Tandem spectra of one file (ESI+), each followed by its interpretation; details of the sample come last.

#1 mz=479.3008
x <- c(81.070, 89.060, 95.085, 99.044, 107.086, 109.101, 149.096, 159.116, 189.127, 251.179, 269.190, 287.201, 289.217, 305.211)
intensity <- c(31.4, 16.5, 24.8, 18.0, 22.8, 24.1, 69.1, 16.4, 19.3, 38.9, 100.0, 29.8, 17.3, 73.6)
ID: Ion formula probably C27H43O7+. (p = 0.74). Elutes at 4.7 min.
Annotated peaks: 305.211 = C19H29O3+; 289.217 = C19H29O2+; 287.201 = C19H27O2+; 269.190 = C19H25O+; 251.179 = C19H23+; 189.127 = C13H17O+; 159.116 = C12H15+; 149.096 = C10H13O+; 109.101 = C8H13+; 107.086 = C8H11+; 99.044 = C5H7O2+; 95.085 = C7H11+; 81.070 = C6H9+

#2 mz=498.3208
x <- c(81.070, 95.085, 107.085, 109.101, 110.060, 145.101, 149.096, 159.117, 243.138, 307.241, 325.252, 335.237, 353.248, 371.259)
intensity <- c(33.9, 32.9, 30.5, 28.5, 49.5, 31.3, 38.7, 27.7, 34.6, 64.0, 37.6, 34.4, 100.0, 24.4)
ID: Ion formula probably C30H44NO5+. (p = 0.80). Elutes at 4.8 min.
Annotated peaks: 371.259 = C24H35O3+; 353.248 = C24H33O2+; 335.237 = C24H31O+; 325.252 = C23H33O+; 307.241 = C23H31+; 243.138 = C16H19O2+; 159.117 = C12H15+; 149.096 = C10H13O+; 145.101 = C11H13+; 110.060 = C6H8NO+; 109.101 = C8H13+; 107.085 = C8H11+; 95.085 = C7H11+; 81.070 = C6H9+

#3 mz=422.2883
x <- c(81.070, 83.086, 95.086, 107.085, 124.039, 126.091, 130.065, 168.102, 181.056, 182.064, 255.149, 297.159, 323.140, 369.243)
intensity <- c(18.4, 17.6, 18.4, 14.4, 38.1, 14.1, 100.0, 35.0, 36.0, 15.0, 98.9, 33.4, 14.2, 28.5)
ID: Ion formula probably C24H40NO5+. This scan alone may not settle the call. (p = 0.78). Elutes at 4.8 min.
Annotated peaks: 369.243 = C24H33O3+ (loss of 2 H2O + NH3); 168.102 = C9H14NO2+; 130.065 = C9H8N+; 126.091 = C7H12NO+; 124.039 = C6H6NO2+; 107.085 = C8H11+; 95.086 = C7H11+; 83.086 = C6H11+; 81.070 = C6H9+

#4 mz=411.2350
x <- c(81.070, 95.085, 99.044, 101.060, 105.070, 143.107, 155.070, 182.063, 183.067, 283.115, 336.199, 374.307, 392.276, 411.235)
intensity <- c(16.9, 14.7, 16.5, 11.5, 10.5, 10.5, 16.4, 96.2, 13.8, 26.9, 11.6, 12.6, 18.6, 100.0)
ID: Low-mass fragments fit 105.070 C8H9+, 95.085 C7H11+, 81.070 C6H9+. No formula scored well. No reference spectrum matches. Elutes at 4.8 min.

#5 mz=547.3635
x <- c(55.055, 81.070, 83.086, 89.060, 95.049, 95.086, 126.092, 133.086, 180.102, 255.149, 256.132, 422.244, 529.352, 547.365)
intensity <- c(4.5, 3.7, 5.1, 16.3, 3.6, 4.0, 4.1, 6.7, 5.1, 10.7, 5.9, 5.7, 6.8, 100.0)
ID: Mass differences fit H2O to 529.352. Low-mass fragments fit 126.092 C7H12NO+, 95.086 C7H11+, 95.049 C6H7O+, 89.060 C4H9O2+, 83.086 C6H11+, 81.070 C6H9+, 55.055 C4H7+. Often a marker: 89.060 (polyethylene glycol unit); isomers are possible. No formula scored well. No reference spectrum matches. Elutes at 4.8 min.

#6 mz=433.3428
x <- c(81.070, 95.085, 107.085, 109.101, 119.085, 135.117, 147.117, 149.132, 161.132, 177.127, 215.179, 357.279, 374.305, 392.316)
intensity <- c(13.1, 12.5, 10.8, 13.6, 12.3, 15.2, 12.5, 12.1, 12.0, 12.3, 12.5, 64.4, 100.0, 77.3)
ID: Ranked ion formulas (unconfirmed): C26H45N2O3+, score 0.51. If right, neutral C26H44N2O3, [M+H]+. If C26H45N2O3+: peaks explained: 392.316 C24H42NO3+, 374.305 C24H40NO2+, 357.279 C24H37O2+, 215.179 C16H23+, 177.127 C12H17O+, 161.132 C12H17+, 149.132 C11H17+, 147.117 C11H15+, 135.117 C10H15+, 119.085 C9H11+, 109.101 C8H13+, 107.085 C8H11+, 95.085 C7H11+, 81.070 C6H9+. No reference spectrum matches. Elutes at 4.8 min.

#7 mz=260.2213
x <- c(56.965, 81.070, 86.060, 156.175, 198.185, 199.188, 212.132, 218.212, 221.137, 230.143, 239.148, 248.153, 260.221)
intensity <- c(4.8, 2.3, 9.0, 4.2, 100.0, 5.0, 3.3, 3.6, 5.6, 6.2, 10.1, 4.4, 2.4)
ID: [M+H]+ of C14H29NO3; a weak lead is N-[2-(2-hydroxyethoxy)ethyl]-N-octylacetamide, CCCCCCCCN(CCOCCO)C(C)=O or something close to it. (p = 0.50). Elutes at 4.8 min.
Annotated peaks: 260.221 = precursor; 198.185 = C12H24NO+ (loss of C2H6O2); 156.175 = C10H22N+; 86.060 = C4H8NO+
Possible structures for C14H29NO3 [M+H]+ (probability): N-[2-(2-hydroxyethoxy)ethyl]-N-octylacetamide, CCCCCCCCN(CCOCCO)C(C)=O (0.41); other (0.59)

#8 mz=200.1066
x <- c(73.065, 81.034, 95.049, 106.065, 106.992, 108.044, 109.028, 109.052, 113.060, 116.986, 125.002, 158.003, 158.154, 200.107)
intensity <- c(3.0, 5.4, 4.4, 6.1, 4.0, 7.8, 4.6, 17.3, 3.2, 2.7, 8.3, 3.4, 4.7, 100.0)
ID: Ion C13H14NO+, likely [M+H]+ of C13H13NO; structure open. (p = 0.83). Elutes at 4.8 min.
Annotated peaks: 200.107 = precursor; 109.052 = C6H7NO+•; 108.044 = C6H6NO+ (loss of C7H8); 106.065 = C7H8N+ (loss of C6H6O); 95.049 = C6H7O+; 81.034 = C5H5O+; 73.065 = C4H9O+
Possible structures for C13H13NO [M+H]+ (probability): p-(p-Toluidino)phenol, Cc1ccc(Nc2ccc(O)cc2)cc1 (0.20); 3-(4-methylanilino)phenol, Cc1ccc(Nc2cccc(O)c2)cc1 (0.03); other (0.77)

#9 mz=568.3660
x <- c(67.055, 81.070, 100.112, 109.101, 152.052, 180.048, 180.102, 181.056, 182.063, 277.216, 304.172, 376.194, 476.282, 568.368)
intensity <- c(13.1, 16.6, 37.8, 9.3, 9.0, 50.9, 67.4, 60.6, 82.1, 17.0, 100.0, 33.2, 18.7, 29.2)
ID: Ion formula probably C31H54NO6S+. (p = 0.64). Elutes at 4.8 min.
Annotated peaks: 568.368 = precursor; 304.172 = C18H26NOS+; 277.216 = C18H29O2+; 182.063 = C9H12NOS+; 181.056 = C9H11NOS+•; 180.102 = C10H14NO2+; 180.048 = C9H10NOS+; 152.052 = C8H10NS+; 109.101 = C8H13+; 100.112 = C6H14N+; 81.070 = C6H9+; 67.055 = C5H7+

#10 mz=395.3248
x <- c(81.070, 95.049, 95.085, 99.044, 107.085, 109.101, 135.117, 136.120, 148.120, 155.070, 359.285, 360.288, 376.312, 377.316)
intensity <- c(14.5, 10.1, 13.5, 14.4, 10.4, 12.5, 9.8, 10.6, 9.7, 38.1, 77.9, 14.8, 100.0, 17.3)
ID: Low-mass fragments fit 135.117 C10H15+, 109.101 C8H13+, 107.085 C8H11+, 95.085 C7H11+, 81.070 C6H9+. No formula scored well. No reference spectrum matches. Elutes at 4.9 min.

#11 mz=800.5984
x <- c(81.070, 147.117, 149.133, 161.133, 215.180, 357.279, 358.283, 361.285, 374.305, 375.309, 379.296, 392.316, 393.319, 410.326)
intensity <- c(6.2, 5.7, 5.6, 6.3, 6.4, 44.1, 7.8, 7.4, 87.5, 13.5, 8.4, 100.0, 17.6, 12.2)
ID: Low-mass fragments fit 161.133 C12H17+, 149.133 C11H17+, 147.117 C11H15+, 81.070 C6H9+. No formula scored well. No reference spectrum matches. Elutes at 4.9 min.

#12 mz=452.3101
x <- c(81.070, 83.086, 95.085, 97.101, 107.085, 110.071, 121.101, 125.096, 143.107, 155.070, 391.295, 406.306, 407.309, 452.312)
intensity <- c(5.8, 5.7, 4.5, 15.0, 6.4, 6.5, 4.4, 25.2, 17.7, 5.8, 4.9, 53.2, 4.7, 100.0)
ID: Mass differences fit CH2O2 to 406.306. Ranked ion formulas (unconfirmed): C24H42N3O5+, score 0.59. If right, neutral C24H41N3O5, [M+H]+. If C24H42N3O5+: main product ions: 406.306 C23H40N3O3+, 391.295 C23H39N2O3+, 155.070 C8H11O3+, 143.107 C8H15O2+, 125.096 C8H13O+, 121.101 C9H13+, 110.071 C5H8N3+, 107.085 C8H11+, 97.101 C7H13+, 95.085 C7H11+, 83.086 C6H11+, 81.070 C6H9+. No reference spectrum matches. Elutes at 4.9 min.

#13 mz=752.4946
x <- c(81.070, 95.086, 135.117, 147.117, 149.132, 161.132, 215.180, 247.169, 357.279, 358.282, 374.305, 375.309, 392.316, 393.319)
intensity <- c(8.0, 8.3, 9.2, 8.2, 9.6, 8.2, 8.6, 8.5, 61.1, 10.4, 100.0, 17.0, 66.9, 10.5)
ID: Ion formula probably C41H70NO11+. (p = 0.59). Elutes at 4.9 min.
Annotated peaks: 392.316 = C24H42NO3+; 374.305 = C24H40NO2+; 357.279 = C24H37O2+; 247.169 = C16H23O2+; 215.180 = C16H23+; 161.132 = C12H17+; 149.132 = C11H17+; 147.117 = C11H15+; 135.117 = C10H15+; 95.086 = C7H11+; 81.070 = C6H9+

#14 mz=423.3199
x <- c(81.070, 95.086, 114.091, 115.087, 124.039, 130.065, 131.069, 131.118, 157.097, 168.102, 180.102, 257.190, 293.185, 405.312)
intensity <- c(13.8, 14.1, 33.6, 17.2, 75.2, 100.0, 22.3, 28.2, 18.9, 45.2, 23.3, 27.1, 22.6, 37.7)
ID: Ion C24H43N2O4+, likely [M+H]+ of C24H42N2O4; structure open. This scan alone may not settle the call. (p = 0.76). Elutes at 4.9 min.
Annotated peaks: 405.312 = C24H41N2O3+ (loss of H2O); 293.185 = C16H25N2O3+; 180.102 = C10H14NO2+; 168.102 = C9H14NO2+; 157.097 = C7H13N2O2+; 131.118 = C6H15N2O+; 130.065 = C9H8N+; 124.039 = C6H6NO2+; 115.087 = C5H11N2O+; 114.091 = C6H12NO+; 95.086 = C7H11+; 81.070 = C6H9+

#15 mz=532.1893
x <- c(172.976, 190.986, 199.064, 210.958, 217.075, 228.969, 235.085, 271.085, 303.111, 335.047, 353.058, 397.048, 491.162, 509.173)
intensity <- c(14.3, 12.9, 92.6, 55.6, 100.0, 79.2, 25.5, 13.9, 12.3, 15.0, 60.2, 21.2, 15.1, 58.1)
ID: No formula scored well. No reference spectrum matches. Elutes at 4.9 min.

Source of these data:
Source: Homo sapiens
Acquired on: Q Exactive
Study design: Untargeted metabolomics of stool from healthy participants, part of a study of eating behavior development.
Clinical group: healthy
Method: C18 RP-UHPLC, Q Exactive, positive mode
Material: stool
Extract: ethanol-water (9:1)
Title: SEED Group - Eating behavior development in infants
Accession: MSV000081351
